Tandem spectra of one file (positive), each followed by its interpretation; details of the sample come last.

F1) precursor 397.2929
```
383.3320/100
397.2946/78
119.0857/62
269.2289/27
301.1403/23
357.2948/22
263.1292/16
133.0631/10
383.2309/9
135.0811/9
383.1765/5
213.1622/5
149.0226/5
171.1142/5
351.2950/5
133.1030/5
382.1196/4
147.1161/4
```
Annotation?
Low-mass fragments fit 135.0811 C9H11O+, 119.0857 C9H11+. RT = 152 s

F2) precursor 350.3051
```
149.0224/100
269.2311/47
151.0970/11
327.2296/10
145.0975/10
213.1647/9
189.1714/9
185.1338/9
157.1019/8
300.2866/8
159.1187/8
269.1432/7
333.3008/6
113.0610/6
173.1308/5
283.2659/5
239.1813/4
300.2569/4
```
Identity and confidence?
Ion formula probably C22H40NO2+. Much of the strong signal is not assigned to this ion. RT = 152 s

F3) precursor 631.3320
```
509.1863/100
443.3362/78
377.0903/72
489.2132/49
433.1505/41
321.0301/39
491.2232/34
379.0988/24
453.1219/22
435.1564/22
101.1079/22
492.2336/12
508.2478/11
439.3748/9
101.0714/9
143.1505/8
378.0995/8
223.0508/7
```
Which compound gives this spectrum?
Low-mass fragments fit 101.1079 C5H13N2+, 101.0714 C4H9N2O+. RT = 130 s

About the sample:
Organism: Mus musculus
Run details: material: retinal tissue; time: 1 year old; genotype: Abca1/Abcg1 double knockout, cone specific
Data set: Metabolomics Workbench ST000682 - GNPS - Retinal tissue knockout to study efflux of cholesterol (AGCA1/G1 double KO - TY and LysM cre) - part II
